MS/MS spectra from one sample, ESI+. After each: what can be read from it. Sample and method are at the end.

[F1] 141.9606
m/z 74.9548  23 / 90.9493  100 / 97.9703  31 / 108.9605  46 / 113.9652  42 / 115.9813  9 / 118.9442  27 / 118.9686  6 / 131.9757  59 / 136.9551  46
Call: Likely inorganic or metal-containing ion. RT 13.4 min.

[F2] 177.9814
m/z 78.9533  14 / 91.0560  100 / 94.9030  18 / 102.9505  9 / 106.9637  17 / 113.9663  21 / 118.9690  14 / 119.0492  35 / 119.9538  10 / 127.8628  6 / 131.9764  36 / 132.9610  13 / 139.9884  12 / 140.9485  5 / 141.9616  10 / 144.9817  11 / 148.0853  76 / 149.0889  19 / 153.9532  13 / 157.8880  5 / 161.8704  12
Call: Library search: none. No formula scored well. Precursor loses CH3NO to 132.9610, CH2O2 to 131.9764, CH2O2 + H2O to 113.9663. RT 13.4 min.

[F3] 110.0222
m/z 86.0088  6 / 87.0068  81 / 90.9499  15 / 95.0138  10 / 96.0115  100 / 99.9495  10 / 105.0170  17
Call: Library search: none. No formula scored well. RT 13.4 min.

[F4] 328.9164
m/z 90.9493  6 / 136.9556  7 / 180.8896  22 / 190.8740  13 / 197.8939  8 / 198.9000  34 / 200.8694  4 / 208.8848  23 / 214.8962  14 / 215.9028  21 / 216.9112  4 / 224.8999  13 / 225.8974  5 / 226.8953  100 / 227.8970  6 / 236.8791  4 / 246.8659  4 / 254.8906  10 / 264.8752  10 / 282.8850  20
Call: Likely inorganic or metal-containing ion. RT 13.4 min.

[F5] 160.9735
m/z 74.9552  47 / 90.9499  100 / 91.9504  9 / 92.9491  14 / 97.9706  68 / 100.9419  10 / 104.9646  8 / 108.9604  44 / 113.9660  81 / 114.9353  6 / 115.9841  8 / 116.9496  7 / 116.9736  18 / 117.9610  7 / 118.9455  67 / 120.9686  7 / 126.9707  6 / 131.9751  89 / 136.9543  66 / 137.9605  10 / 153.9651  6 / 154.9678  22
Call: Likely inorganic or metal-containing ion. RT 13.4 min.

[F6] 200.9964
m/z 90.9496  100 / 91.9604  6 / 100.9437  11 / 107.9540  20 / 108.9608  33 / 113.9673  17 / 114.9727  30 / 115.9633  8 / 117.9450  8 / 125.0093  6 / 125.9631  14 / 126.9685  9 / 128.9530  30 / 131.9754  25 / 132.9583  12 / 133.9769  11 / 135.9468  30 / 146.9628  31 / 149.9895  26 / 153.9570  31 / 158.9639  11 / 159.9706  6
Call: Likely inorganic or metal-containing ion. RT 13.5 min.

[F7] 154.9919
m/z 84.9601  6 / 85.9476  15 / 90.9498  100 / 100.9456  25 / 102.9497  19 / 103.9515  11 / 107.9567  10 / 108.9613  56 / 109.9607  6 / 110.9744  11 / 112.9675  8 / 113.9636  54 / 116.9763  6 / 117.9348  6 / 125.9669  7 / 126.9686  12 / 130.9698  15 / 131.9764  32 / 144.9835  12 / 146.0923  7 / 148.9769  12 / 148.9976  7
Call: Likely inorganic or metal-containing ion. This scan alone may not settle the call. RT 13.5 min.

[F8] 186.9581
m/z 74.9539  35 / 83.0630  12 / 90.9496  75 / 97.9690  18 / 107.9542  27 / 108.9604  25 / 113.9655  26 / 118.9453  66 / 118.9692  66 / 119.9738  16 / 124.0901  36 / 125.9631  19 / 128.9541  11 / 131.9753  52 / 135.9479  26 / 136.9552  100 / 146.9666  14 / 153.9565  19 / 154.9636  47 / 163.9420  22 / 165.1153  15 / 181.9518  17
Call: Likely inorganic or metal-containing ion. RT 13.5 min.

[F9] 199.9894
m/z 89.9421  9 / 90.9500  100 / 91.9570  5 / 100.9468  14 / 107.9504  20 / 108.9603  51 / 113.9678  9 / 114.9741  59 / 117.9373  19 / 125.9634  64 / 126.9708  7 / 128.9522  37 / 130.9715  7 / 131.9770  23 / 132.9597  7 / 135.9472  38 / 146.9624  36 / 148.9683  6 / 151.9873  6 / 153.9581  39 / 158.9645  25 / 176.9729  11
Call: Likely inorganic or metal-containing ion. RT 13.5 min.

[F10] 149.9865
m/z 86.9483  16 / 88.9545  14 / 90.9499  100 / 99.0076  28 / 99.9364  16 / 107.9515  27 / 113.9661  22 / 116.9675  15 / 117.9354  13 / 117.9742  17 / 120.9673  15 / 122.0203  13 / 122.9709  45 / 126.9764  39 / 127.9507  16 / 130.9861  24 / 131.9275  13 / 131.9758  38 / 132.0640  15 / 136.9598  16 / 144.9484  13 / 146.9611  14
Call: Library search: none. No formula scored well. Precursor loses H2O to 131.9758, 2 H2O to 113.9661. RT 13.6 min.

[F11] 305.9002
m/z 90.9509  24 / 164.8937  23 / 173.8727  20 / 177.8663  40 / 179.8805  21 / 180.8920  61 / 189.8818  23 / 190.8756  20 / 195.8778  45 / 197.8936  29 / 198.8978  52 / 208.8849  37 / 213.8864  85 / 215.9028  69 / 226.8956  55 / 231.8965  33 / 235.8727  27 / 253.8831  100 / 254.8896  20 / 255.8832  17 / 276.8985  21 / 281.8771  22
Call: Likely inorganic or metal-containing ion. This scan alone may not settle the call. RT 13.6 min.

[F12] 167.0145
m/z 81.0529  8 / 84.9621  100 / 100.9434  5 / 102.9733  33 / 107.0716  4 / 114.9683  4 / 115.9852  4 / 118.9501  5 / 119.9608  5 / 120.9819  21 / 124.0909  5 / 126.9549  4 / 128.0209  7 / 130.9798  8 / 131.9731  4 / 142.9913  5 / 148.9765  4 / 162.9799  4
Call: Likely inorganic or metal-containing ion. RT 13.6 min.

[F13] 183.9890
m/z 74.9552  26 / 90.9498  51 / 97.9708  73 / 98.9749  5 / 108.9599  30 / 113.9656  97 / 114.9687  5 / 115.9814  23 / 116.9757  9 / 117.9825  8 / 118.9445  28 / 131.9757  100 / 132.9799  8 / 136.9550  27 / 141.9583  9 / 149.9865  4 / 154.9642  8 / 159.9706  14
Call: Likely inorganic or metal-containing ion. RT 13.6 min.

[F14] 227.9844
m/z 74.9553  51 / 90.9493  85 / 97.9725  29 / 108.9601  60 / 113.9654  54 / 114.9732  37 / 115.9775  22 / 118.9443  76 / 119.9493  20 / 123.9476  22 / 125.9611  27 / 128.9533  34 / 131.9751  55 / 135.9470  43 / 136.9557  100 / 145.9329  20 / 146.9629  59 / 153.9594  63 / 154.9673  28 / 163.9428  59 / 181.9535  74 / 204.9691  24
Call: Likely inorganic or metal-containing ion. RT 13.7 min.

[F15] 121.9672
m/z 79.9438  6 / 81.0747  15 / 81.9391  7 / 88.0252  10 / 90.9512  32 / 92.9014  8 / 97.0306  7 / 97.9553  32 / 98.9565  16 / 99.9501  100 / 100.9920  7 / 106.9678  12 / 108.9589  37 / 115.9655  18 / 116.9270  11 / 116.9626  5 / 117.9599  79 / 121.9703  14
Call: Likely inorganic or metal-containing ion. RT 13.7 min.

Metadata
Listed for the study as a whole: Mus musculus, Trypanosoma cruzi
Mass spectrometer: maXis
Dataset: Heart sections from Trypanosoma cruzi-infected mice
